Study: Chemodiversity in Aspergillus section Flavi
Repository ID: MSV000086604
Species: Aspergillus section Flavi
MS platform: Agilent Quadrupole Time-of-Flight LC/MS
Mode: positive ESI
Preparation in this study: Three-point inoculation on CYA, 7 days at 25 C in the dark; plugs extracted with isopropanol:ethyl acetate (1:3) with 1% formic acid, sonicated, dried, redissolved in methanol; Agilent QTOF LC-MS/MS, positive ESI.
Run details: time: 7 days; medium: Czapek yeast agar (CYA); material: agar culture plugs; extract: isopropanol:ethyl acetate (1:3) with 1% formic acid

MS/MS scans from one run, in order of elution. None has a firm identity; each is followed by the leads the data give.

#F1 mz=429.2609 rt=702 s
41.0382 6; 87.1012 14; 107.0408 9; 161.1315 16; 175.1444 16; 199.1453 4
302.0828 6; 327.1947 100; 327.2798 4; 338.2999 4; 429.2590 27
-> Ion formula probably C24H38NaO5+. Estimated probability 0.75.
Annotated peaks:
41.0382 = C3H5+
161.1315 = C12H17+
327.1947 = C21H27O3+
429.2590 = precursor

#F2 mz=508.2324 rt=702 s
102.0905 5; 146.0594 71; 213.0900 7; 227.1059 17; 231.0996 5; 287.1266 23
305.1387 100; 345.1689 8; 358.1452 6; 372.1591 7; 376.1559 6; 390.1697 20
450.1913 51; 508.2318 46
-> Ion formula probably C29H34NO7+. Estimated probability 0.55.
Annotated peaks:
102.0905 = C5H12NO+
146.0594 = C9H8NO+
213.0900 = C14H13O2+
227.1059 = C15H15O2+
287.1266 = C17H19O4+
305.1387 = C17H21O5+
345.1689 = C20H25O5+
372.1591 = C24H22NO3+
390.1697 = C24H24NO4+
450.1913 = C26H28NO6+ loss of C3H6O
508.2318 = precursor

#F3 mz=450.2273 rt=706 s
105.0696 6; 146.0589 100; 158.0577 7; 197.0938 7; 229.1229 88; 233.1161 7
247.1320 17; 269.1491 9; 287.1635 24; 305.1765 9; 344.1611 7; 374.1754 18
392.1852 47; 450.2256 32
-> Likely formula C27H31NO5 ([M+H]+, ion C27H32NO5+). Estimated probability 0.84.
Annotated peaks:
105.0696 = C8H9+
146.0589 = C9H8NO+
233.1161 = C14H17O3+
247.1320 = C15H19O3+
287.1635 = C18H23O3+
374.1754 = C24H24NO3+ loss of C3H8O2
392.1852 = C24H26NO4+ loss of C3H6O
450.2256 = precursor

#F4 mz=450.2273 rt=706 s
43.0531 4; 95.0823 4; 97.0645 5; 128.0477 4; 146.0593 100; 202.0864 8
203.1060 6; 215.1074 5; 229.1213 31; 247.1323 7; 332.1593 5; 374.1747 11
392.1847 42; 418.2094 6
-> Likely formula C27H31NO5 ([M+H]+, ion C27H32NO5+). Likely class: Naphthopyrans. Estimated probability 0.83.
Annotated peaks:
43.0531 = C3H7+
97.0645 = C6H9O+
146.0593 = C9H8NO+
202.0864 = C12H12NO2+
203.1060 = C13H15O2+
229.1213 = C15H17O2+
247.1323 = C15H19O3+
374.1747 = C24H24NO3+ loss of C3H8O2
392.1847 = C24H26NO4+ loss of C3H6O

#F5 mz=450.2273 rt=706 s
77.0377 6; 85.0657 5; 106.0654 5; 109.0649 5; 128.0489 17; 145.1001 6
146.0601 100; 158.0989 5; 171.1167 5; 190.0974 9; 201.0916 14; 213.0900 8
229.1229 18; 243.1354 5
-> The ion is C27H32NO5+. Likely class: Naphthopyrans. This scan alone may not settle the call. Estimated probability 0.98.
Annotated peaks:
77.0377 = C6H5+
106.0654 = C7H8N+
109.0649 = C7H9O+
128.0489 = C9H6N+
145.1001 = C11H13+
146.0601 = C9H8NO+
171.1167 = C13H15+
213.0900 = C14H13O2+

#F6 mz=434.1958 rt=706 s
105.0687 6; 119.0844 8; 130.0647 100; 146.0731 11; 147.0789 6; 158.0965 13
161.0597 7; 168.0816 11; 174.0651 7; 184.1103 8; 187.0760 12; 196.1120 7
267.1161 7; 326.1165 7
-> Ion formula probably C26H28NO5+. This scan alone may not settle the call. Estimated probability 0.81.
Annotated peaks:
105.0687 = C8H9+
119.0844 = C9H11+
130.0647 = C9H8N+
146.0731 = C10H10O+•
158.0965 = C11H12N+
161.0597 = C10H9O2+
196.1120 = C14H14N+
267.1161 = C21H15+

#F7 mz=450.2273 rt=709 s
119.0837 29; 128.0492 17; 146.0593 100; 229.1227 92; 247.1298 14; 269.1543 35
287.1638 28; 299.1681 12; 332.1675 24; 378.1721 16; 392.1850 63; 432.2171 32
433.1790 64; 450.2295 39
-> Ion formula probably C27H32NO5+. This scan alone may not settle the call.

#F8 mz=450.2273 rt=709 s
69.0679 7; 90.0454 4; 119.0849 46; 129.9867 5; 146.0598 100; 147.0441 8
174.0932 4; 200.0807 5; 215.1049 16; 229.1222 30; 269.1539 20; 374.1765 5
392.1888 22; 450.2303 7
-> Ion formula probably C27H32NO5+. Estimated probability 0.55.
Annotated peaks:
119.0849 = C9H11+
146.0598 = C9H8NO+
147.0441 = C9H7O2+
229.1222 = C15H17O2+
269.1539 = C18H21O2+
450.2303 = precursor

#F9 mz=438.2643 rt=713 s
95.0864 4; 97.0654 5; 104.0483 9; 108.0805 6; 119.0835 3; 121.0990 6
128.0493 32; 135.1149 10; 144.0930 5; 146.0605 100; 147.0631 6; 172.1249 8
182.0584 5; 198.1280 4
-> Low-mass fragments fit 128.0493 C9H6N+, 108.0805 C7H10N+. Formula: undetermined. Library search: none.

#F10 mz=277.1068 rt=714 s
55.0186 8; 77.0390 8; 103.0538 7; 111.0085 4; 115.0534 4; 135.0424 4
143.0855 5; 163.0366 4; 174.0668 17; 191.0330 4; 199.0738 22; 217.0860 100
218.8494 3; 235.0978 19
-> The ion is C15H17O5+. This scan alone may not settle the call. Estimated probability 0.95.
Annotated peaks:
55.0186 = C3H3O+
77.0390 = C6H5+
103.0538 = C8H7+
143.0855 = C11H11+
174.0668 = C11H10O2+•
217.0860 = C13H13O3+ loss of C2H4O2

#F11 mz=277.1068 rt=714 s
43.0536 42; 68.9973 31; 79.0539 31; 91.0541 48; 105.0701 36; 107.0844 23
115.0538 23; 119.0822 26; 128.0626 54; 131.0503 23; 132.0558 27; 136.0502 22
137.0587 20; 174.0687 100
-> The ion is C15H17O5+. Estimated probability 0.98.
Annotated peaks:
43.0536 = C3H7+
68.9973 = C3HO2+
79.0539 = C6H7+
91.0541 = C7H7+
105.0701 = C8H9+
107.0844 = C8H11+
115.0538 = C9H7+
128.0626 = C10H8+•
132.0558 = C9H8O+•
137.0587 = C8H9O2+

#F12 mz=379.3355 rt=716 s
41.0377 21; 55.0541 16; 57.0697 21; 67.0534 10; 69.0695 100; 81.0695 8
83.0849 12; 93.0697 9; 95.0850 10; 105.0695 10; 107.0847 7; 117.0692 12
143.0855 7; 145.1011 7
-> The ion is C28H43+. This scan alone may not settle the call. Estimated probability 0.98.
Ranked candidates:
Ergosterol, CC(C)C(C)C=CC(C)C1CCC2C3=CC=C4CC(O)CCC4(C)C3CCC21C as [M+H-H2O]+ (0.23)
CC(C)C(C)C=CC(C)C1CCC2C3C(O)C=C4CC(O)CCC4(C)C3CCC12C as [M+H-2H2O]+ (0.07)
CC1=C(C=CC2=CCCC3(C)C2CCC3C(C)C=CC(C)C(C)C)CC(O)CC1 as [M+H-H2O]+ (0.04)
ergosta-7,22-diene-3beta,6beta-diol, CC(C)C(C)C=CC(C)C1CCC2C3=CC(O)C4CC(O)CCC4(C)C3CCC21C as [M+H-2H2O]+ (0.03)
other (0.63)
Annotated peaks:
41.0377 = C3H5+
55.0541 = C4H7+
57.0697 = C4H9+
67.0534 = C5H7+
69.0695 = C5H9+
81.0695 = C6H9+
83.0849 = C6H11+
93.0697 = C7H9+
95.0850 = C7H11+
105.0695 = C8H9+
107.0847 = C8H11+
117.0692 = C9H9+
143.0855 = C11H11+
145.1011 = C11H13+

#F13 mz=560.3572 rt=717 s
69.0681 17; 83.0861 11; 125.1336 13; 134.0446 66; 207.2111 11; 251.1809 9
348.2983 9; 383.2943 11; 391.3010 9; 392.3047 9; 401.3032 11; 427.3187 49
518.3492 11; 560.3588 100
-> Ion formula probably C32H50NO7+. Estimated probability 0.80.
Annotated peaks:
83.0861 = C6H11+
134.0446 = C4H8NO4+
207.2111 = C15H27+
383.2943 = C26H39O2+
401.3032 = C26H41O3+
427.3187 = C28H43O3+
560.3588 = precursor

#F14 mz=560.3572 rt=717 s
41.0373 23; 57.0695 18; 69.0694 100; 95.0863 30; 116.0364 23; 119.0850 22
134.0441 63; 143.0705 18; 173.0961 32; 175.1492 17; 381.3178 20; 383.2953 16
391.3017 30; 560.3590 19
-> Ion formula probably C32H50NO7+. Estimated probability 0.80.
Annotated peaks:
57.0695 = C4H9+
69.0694 = C5H9+
119.0850 = C9H11+
134.0441 = C4H8NO4+
143.0705 = C7H11O3+
173.0961 = C12H13O+
560.3590 = precursor

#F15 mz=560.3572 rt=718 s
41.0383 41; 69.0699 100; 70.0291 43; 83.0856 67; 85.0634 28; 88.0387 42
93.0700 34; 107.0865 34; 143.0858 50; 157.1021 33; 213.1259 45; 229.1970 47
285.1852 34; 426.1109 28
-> Ion formula probably C32H50NO7+. Estimated probability 0.80.
Annotated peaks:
41.0383 = C3H5+
69.0699 = C5H9+
70.0291 = C3H4NO+
83.0856 = C6H11+
88.0387 = C3H6NO2+
93.0700 = C7H9+
143.0858 = C11H11+
213.1259 = C15H17O+
285.1852 = C19H25O2+

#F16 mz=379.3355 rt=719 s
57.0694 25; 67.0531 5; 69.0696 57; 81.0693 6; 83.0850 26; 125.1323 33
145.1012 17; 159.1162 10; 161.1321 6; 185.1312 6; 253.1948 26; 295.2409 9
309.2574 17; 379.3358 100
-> [M+H-H2O]+ of C28H44O; best candidate, uncertain: Ergosterol, CC(C)C(C)C=CC(C)C1CCC2C3=CC=C4CC(O)CCC4(C)C3CCC21C. Likely class: Steroids and steroid derivatives. Estimated probability 0.56.
Ranked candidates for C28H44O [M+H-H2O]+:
Ergosterol, CC(C)C(C)C=CC(C)C1CCC2C3=CC=C4CC(O)CCC4(C)C3CCC21C (0.56)
other (0.44)
Annotated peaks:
57.0694 = C4H9+
67.0531 = C5H7+
69.0696 = C5H9+
81.0693 = C6H9+
83.0850 = C6H11+
125.1323 = C9H17+
145.1012 = C11H13+
159.1162 = C12H15+
161.1321 = C12H17+
185.1312 = C14H17+
253.1948 = C19H25+
295.2409 = C22H31+ loss of C6H12
309.2574 = C23H33+ loss of C5H10
379.3358 = precursor

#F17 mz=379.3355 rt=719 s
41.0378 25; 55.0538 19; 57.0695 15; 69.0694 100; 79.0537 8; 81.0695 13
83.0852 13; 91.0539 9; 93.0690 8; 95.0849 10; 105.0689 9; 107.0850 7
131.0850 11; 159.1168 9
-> The ion is C28H43+. Likely class: Steroids and steroid derivatives. This scan alone may not settle the call. Estimated probability 0.98.
Ranked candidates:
Ergosterol, CC(C)C(C)C=CC(C)C1CCC2C3=CC=C4CC(O)CCC4(C)C3CCC21C as [M+H-H2O]+ (0.23)
CC(C)C(C)C=CC(C)C1CCC2C3C(O)C=C4CC(O)CCC4(C)C3CCC12C as [M+H-2H2O]+ (0.07)
CC1=C(C=CC2=CCCC3(C)C2CCC3C(C)C=CC(C)C(C)C)CC(O)CC1 as [M+H-H2O]+ (0.04)
ergosta-7,22-diene-3beta,6beta-diol, CC(C)C(C)C=CC(C)C1CCC2C3=CC(O)C4CC(O)CCC4(C)C3CCC21C as [M+H-2H2O]+ (0.03)
other (0.63)
Annotated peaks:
41.0378 = C3H5+
55.0538 = C4H7+
57.0695 = C4H9+
69.0694 = C5H9+
79.0537 = C6H7+
81.0695 = C6H9+
83.0852 = C6H11+
91.0539 = C7H7+
93.0690 = C7H9+
95.0849 = C7H11+
105.0689 = C8H9+
107.0850 = C8H11+
131.0850 = C10H11+
159.1168 = C12H15+

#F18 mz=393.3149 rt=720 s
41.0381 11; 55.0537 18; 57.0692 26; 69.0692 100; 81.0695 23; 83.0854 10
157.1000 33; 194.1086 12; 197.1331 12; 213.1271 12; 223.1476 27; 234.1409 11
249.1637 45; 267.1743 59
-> Ion formula probably C28H41O+. Estimated probability 0.55.
Annotated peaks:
41.0381 = C3H5+
55.0537 = C4H7+
57.0692 = C4H9+
69.0692 = C5H9+
81.0695 = C6H9+
83.0854 = C6H11+
157.1000 = C12H13+
194.1086 = C15H14+•
213.1271 = C15H17O+
223.1476 = C17H19+
249.1637 = C19H21+
267.1743 = C19H23O+

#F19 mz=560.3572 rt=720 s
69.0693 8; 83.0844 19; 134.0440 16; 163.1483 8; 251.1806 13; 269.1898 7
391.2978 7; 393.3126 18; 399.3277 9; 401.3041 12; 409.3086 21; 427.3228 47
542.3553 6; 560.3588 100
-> Ion formula probably C32H50NO7+. Estimated probability 0.69.
Annotated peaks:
69.0693 = C5H9+
83.0844 = C6H11+
134.0440 = C4H8NO4+
163.1483 = C12H19+
269.1898 = C19H25O+
391.2978 = C28H39O+
401.3041 = C26H41O3+
409.3086 = C28H41O2+
427.3228 = C31H41N+•
560.3588 = precursor

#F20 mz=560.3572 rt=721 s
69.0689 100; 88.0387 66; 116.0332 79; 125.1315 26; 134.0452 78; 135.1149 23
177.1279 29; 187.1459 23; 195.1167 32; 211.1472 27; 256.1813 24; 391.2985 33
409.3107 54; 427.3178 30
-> Ion formula probably C32H50NO7+. Estimated probability 0.53.
Annotated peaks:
69.0689 = C5H9+
88.0387 = C3H6NO2+
116.0332 = C4H6NO3+
125.1315 = C9H17+
134.0452 = C4H8NO4+
195.1167 = C15H15+
211.1472 = C16H19+
256.1813 = C18H24O+•
391.2985 = C28H39O+

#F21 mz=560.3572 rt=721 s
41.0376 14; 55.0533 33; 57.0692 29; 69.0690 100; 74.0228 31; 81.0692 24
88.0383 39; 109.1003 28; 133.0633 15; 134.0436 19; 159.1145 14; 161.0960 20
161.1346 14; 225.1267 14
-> Ion formula probably C32H50NO7+. Estimated probability 0.77.
Annotated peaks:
41.0376 = C3H5+
55.0533 = C4H7+
57.0692 = C4H9+
69.0690 = C5H9+
74.0228 = C2H4NO2+
81.0692 = C6H9+
88.0383 = C3H6NO2+
109.1003 = C8H13+
134.0436 = C4H8NO4+
161.0960 = C11H13O+
225.1267 = C16H17O+

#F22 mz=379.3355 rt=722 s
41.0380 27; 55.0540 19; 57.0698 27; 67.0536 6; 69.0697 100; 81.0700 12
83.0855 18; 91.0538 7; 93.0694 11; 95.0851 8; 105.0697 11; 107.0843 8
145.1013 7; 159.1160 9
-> The ion is C28H43+. Likely class: Steroids and steroid derivatives. This scan alone may not settle the call. Estimated probability 0.98.
Ranked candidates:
Ergosterol, CC(C)C(C)C=CC(C)C1CCC2C3=CC=C4CC(O)CCC4(C)C3CCC21C as [M+H-H2O]+ (0.23)
CC(C)C(C)C=CC(C)C1CCC2C3C(O)C=C4CC(O)CCC4(C)C3CCC12C as [M+H-2H2O]+ (0.07)
CC1=C(C=CC2=CCCC3(C)C2CCC3C(C)C=CC(C)C(C)C)CC(O)CC1 as [M+H-H2O]+ (0.04)
ergosta-7,22-diene-3beta,6beta-diol, CC(C)C(C)C=CC(C)C1CCC2C3=CC(O)C4CC(O)CCC4(C)C3CCC21C as [M+H-2H2O]+ (0.03)
other (0.63)
Annotated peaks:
41.0380 = C3H5+
55.0540 = C4H7+
57.0698 = C4H9+
67.0536 = C5H7+
69.0697 = C5H9+
81.0700 = C6H9+
83.0855 = C6H11+
91.0538 = C7H7+
93.0694 = C7H9+
95.0851 = C7H11+
105.0697 = C8H9+
107.0843 = C8H11+
145.1013 = C11H13+
159.1160 = C12H15+

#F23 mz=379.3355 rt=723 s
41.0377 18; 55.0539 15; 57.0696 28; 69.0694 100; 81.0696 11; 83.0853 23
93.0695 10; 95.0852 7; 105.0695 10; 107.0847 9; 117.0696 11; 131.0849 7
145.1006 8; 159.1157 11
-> The ion is C28H43+. Likely class: Steroids and steroid derivatives. This scan alone may not settle the call. Estimated probability 0.98.
Ranked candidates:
Ergosterol, CC(C)C(C)C=CC(C)C1CCC2C3=CC=C4CC(O)CCC4(C)C3CCC21C as [M+H-H2O]+ (0.23)
CC(C)C(C)C=CC(C)C1CCC2C3C(O)C=C4CC(O)CCC4(C)C3CCC12C as [M+H-2H2O]+ (0.07)
CC1=C(C=CC2=CCCC3(C)C2CCC3C(C)C=CC(C)C(C)C)CC(O)CC1 as [M+H-H2O]+ (0.04)
ergosta-7,22-diene-3beta,6beta-diol, CC(C)C(C)C=CC(C)C1CCC2C3=CC(O)C4CC(O)CCC4(C)C3CCC21C as [M+H-2H2O]+ (0.03)
other (0.63)
Annotated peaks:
41.0377 = C3H5+
55.0539 = C4H7+
57.0696 = C4H9+
69.0694 = C5H9+
81.0696 = C6H9+
83.0853 = C6H11+
93.0695 = C7H9+
95.0852 = C7H11+
105.0695 = C8H9+
107.0847 = C8H11+
117.0696 = C9H9+
131.0849 = C10H11+
145.1006 = C11H13+
159.1157 = C12H15+

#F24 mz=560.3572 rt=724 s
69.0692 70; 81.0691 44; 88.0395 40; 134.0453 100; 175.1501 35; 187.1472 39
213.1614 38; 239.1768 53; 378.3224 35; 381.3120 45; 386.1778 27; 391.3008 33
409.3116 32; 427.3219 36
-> Ion formula probably C32H50NO7+. Estimated probability 0.85.
Annotated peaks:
69.0692 = C5H9+
81.0691 = C6H9+
88.0395 = C3H6NO2+
134.0453 = C4H8NO4+
187.1472 = C14H19+
427.3219 = C31H41N+•

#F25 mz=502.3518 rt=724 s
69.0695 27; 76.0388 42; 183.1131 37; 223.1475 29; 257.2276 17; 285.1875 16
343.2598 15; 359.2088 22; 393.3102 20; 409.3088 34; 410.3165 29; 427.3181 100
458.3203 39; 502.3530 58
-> Ion formula probably C30H48NO5+. Estimated probability 0.80.
Annotated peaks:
69.0695 = C5H9+
76.0388 = C2H6NO2+
223.1475 = C17H19+
359.2088 = C21H29NO4+•
409.3088 = C28H41O2+ loss of C2H7NO3
410.3165 = C28H42O2+•
427.3181 = C28H43O3+ loss of C2H5NO2
502.3530 = precursor

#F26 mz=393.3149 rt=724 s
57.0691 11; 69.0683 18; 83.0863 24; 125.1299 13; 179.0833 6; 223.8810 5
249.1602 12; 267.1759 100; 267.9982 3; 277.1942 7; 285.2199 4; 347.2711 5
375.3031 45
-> Ion formula probably C28H41O+. This scan alone may not settle the call.

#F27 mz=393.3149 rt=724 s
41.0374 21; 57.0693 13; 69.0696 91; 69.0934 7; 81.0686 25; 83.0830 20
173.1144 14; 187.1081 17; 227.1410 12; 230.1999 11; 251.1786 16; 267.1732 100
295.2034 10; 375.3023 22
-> Ion formula probably C28H41O+. Estimated probability 0.80.
Annotated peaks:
57.0693 = C4H9+
69.0696 = C5H9+
251.1786 = C19H23+
267.1732 = C19H23O+
375.3023 = C28H39+ loss of H2O

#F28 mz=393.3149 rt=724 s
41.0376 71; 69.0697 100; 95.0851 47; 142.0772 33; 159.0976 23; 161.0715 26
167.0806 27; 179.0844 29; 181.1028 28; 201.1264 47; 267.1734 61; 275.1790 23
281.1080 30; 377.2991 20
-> Ion formula probably C28H41O+. Estimated probability 0.53.
Annotated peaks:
41.0376 = C3H5+
69.0697 = C5H9+
95.0851 = C7H11+
142.0772 = C11H10+•
179.0844 = C14H11+
201.1264 = C14H17O+
267.1734 = C19H23O+

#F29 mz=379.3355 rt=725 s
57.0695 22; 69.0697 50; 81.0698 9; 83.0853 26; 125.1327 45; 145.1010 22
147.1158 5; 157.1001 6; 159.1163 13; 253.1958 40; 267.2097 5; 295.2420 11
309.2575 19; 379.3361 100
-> [M+H-H2O]+ of C28H44O; best candidate, uncertain: Ergosterol, CC(C)C(C)C=CC(C)C1CCC2C3=CC=C4CC(O)CCC4(C)C3CCC21C. Likely class: Steroids and steroid derivatives. Estimated probability 0.57.
Ranked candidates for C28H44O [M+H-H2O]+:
Ergosterol, CC(C)C(C)C=CC(C)C1CCC2C3=CC=C4CC(O)CCC4(C)C3CCC21C (0.57)
other (0.43)
Annotated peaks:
57.0695 = C4H9+
69.0697 = C5H9+
81.0698 = C6H9+
83.0853 = C6H11+
125.1327 = C9H17+
145.1010 = C11H13+
147.1158 = C11H15+
157.1001 = C12H13+
159.1163 = C12H15+
267.2097 = C20H27+
295.2420 = C22H31+ loss of C6H12
309.2575 = C23H33+ loss of C5H10
379.3361 = precursor
